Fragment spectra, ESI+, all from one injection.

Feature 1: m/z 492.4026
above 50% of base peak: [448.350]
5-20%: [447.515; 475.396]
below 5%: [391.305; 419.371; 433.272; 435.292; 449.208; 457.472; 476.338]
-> Tentative composition C30H54NO4+. A better scan would help confirm this. Much of the strong signal is not assigned to this ion. RT = 5282 s

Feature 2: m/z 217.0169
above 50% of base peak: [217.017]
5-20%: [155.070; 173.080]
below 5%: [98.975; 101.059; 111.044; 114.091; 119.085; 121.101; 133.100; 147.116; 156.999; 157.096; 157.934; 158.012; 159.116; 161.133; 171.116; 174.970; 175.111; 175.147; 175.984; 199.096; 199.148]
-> Neutral losses: C3H6 to 174.970. Low-mass fragments fit 111.044 C6H7O2+. RT = 5285 s

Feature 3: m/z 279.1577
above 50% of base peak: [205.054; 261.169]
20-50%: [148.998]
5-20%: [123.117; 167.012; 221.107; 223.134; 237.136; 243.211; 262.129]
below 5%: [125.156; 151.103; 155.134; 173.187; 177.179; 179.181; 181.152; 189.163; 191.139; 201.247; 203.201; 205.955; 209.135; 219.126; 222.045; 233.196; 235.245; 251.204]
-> The ion is C16H23O4+. A better scan would help confirm this. Much of the strong signal is not assigned to this ion. RT = 5289 s

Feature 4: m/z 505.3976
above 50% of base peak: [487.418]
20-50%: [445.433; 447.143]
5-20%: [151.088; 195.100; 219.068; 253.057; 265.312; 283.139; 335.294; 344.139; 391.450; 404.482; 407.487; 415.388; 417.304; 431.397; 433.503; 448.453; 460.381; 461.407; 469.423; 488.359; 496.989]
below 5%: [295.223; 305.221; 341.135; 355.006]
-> Tentative composition C30H53N2O4+. A better scan would help confirm this. Much of the strong signal is not assigned to this ion. RT = 5291 s

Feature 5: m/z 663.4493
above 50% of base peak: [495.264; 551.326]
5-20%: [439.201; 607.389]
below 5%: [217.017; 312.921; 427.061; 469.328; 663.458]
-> Likely Tris(2,4-di-tert-butylphenyl)phosphate, CC(C)(C)c1ccc(OP(=O)(Oc2ccc(C(C)(C)C)cc2C(C)(C)C)Oc2ccc(C(C)(C)C)cc2C(C)(C)C)c(C(C)(C)C)c1 (C42H63O4P, [M+H]+). Class: Organic phosphoric acids and derivatives. RT = 5291 s.
Chance of each structure for C42H63O4P [M+H]+: Tris(2,4-di-tert-butylphenyl)phosphate, CC(C)(C)c1ccc(OP(=O)(Oc2ccc(C(C)(C)C)cc2C(C)(C)C)Oc2ccc(C(C)(C)C)cc2C(C)(C)C)c(C(C)(C)C)c1, p=0.80; tris(3,5-ditert-butylphenyl) phosphate, CC(C)(C)c1cc(OP(=O)(Oc2cc(C(C)(C)C)cc(C(C)(C)C)c2)Oc2cc(C(C)(C)C)cc(C(C)(C)C)c2)cc(C(C)(C)C)c1, p=0.04; none of these, p=0.16
Peak formulas, by exact mass: 663.458 C42H64O4P+ precursor; 607.389 C38H56O4P+ (C4H8 lost); 551.326 C34H48O4P+ (C8H16 lost); 495.264 C30H40O4P+ (C12H24 lost); 439.201 C26H32O4P+

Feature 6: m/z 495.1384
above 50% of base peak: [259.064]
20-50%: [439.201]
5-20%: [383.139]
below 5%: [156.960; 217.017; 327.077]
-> Candidate ion formulas, none certain: C23H28O10P+, score 0.19. RT = 5293 s

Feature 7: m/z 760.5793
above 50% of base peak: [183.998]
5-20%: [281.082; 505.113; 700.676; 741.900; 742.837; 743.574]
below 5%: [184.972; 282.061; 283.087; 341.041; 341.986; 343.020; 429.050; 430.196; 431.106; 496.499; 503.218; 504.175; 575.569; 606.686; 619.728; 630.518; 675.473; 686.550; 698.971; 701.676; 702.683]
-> Tentative composition C42H83NO8P+. A better scan would help confirm this. RT = 5297 s

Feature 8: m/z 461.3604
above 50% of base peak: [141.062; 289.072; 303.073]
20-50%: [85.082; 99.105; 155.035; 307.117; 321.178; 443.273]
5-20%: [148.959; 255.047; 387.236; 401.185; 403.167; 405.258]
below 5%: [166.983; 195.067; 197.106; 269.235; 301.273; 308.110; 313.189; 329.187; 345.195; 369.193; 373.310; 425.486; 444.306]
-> The ion is C29H49O4+. A better scan would help confirm this. Much of the strong signal is not assigned to this ion. RT = 5309 s

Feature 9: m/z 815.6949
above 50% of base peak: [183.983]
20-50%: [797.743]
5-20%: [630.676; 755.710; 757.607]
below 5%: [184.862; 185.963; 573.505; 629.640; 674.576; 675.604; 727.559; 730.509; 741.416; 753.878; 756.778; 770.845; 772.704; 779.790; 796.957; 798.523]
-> Tentative composition C47H96N2O6P+. A better scan would help confirm this. Much of the strong signal is not assigned to this ion. RT = 5311 s

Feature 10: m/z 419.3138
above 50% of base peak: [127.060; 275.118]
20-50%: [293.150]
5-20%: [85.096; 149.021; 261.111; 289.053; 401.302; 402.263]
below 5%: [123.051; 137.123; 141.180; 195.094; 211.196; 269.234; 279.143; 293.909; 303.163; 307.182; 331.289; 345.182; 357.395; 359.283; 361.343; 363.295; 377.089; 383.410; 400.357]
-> Tentative composition C26H43O4+. Much of the strong signal is not assigned to this ion. RT = 5316 s

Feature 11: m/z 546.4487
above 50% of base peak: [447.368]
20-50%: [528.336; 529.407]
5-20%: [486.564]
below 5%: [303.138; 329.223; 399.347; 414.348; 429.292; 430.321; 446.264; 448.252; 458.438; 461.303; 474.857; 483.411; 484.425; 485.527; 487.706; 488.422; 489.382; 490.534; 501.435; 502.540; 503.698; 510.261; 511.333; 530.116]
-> Tentative composition C34H60NO4+. RT = 5321 s.
Peak formulas, by exact mass: 447.368 C28H49NO3+•

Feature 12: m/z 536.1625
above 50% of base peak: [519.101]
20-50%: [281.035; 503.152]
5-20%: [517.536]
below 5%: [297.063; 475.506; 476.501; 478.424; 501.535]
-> Likely siloxane background ion. A better scan would help confirm this. RT = 5325 s

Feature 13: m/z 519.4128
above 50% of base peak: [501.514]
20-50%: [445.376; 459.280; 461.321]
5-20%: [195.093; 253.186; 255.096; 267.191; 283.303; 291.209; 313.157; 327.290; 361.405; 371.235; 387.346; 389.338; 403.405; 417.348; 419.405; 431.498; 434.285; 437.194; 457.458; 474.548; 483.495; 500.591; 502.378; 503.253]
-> Tentative composition C31H55N2O4+. A better scan would help confirm this. Much of the strong signal is not assigned to this ion. RT = 5327 s

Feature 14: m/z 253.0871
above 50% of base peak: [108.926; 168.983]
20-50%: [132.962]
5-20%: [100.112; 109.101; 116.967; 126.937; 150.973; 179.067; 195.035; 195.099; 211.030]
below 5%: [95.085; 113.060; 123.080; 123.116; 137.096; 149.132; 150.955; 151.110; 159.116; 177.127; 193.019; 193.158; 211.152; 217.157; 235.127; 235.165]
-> Low-mass fragments fit 109.101 C8H13+. RT = 5330 s

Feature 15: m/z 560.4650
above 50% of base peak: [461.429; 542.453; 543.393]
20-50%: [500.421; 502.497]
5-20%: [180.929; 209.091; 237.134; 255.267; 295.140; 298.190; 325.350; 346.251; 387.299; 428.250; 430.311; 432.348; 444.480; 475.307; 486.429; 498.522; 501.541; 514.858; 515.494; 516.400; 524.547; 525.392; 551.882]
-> Tentative composition C35H62NO4+. RT = 5334 s

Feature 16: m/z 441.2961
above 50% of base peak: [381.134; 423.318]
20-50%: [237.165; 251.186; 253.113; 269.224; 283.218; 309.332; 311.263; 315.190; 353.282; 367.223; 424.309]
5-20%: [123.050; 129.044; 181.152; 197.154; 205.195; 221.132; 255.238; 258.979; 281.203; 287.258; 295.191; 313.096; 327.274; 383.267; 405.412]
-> Tentative composition C26H42NaO4+. A better scan would help confirm this. RT = 5341 s

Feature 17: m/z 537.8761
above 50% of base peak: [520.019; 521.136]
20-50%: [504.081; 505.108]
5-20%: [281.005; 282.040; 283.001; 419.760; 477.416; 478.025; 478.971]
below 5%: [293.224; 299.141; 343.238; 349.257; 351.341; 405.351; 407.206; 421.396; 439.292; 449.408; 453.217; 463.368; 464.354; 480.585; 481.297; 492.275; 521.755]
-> Likely inorganic or metal-containing ion. A better scan would help confirm this. RT = 5342 s

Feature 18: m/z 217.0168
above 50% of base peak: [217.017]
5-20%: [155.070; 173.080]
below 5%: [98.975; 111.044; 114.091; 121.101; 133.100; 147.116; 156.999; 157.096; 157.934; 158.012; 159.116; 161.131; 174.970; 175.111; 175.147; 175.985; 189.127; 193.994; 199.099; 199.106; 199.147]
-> Neutral losses: C3H6 to 174.970. Low-mass fragments fit 111.044 C6H7O2+. RT = 5345 s

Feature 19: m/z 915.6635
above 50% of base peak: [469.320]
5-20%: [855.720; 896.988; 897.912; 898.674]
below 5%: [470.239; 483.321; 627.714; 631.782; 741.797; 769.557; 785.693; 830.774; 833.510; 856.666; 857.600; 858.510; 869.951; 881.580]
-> Tentative composition C56H92NaO8+. A better scan would help confirm this. RT = 5348 s

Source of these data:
Organism or sample type: Mus musculus
Mass spectrometer: LTQ Orbitrap Velos Pro
Study design: Lipidomics of mouse lung after infection with wild-type or mutant H7N9 influenza virus, compared with mock inoculation. Lungs were collected at 1, 2, 4 and 7 days after infection with about 5 biological replicates per group.
Sample: method: lipidomics LC-MS/MS positive mode, LTQ Orbitrap Velos Pro; material: lung; time: 7 days
Study: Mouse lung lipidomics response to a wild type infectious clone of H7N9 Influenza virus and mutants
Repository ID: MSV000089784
